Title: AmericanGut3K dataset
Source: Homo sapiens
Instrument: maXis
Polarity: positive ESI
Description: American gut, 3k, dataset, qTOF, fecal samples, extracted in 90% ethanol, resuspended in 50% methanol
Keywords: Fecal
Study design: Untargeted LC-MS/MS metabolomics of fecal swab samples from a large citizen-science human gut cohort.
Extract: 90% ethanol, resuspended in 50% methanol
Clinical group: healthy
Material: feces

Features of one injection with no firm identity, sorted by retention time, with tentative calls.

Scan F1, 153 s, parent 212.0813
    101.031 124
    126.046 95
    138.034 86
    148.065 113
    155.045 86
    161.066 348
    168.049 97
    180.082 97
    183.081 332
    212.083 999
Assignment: Mass differences fit CH2O2 + H2O to 148.065.

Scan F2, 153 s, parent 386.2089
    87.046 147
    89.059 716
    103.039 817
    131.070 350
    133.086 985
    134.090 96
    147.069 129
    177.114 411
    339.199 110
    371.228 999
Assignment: Reads as magnesium adduct ion (MgC13H34N2O9+). Confidence 0.74.

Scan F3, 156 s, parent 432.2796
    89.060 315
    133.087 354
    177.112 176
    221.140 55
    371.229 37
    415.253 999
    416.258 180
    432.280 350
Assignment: [M+NH4]+ of C18H38O10, probably Nonaethylene glycol, OCCOCCOCCOCCOCCOCCOCCOCCOCCO. Class: Organooxygen compounds. Confidence 0.87.
Peak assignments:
  89.060 = C4H9O2+
  415.253 = C18H39O10+
  432.280 = C18H42NO10+ precursor
Structure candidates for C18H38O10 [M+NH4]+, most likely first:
  Nonaethylene glycol, OCCOCCOCCOCCOCCOCCOCCOCCOCCO 87%
  not listed 13%

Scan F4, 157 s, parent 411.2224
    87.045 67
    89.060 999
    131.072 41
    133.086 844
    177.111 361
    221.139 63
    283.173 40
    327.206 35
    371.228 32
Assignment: Tentative composition C18H35O10+. A better scan would help confirm this. Confidence 0.79.
Peak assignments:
  87.045 = C4H7O2+
  89.060 = C4H9O2+
  221.139 = C10H21O5+
  283.173 = C12H27O7+

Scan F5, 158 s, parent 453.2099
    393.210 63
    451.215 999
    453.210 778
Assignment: Ion formula C18H38KO10+; adduct and structure open. Another ion of the same compound would help confirm this. Some main peaks are unassigned, so the spectrum may be mixed.

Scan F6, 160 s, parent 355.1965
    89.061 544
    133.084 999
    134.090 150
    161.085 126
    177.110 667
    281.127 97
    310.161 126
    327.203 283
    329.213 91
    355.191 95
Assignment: Tentative composition C15H31O9+. A better scan would help confirm this. Some main peaks are unassigned, so the spectrum may be mixed.

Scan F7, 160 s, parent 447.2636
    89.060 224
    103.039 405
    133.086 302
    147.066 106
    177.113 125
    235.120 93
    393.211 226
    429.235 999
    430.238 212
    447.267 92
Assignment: Fragments with one fitting formula: 103.039 C4H7O3+, 89.060 C4H9O2+. Commonly read as 89.060 (polyethylene glycol unit), though other structures fit.

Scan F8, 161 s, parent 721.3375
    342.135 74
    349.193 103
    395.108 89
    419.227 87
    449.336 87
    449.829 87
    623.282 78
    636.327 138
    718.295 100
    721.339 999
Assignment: Tentative composition C43H46N4NaO5+. Another ion of the same compound would help confirm this. Confidence 0.65.
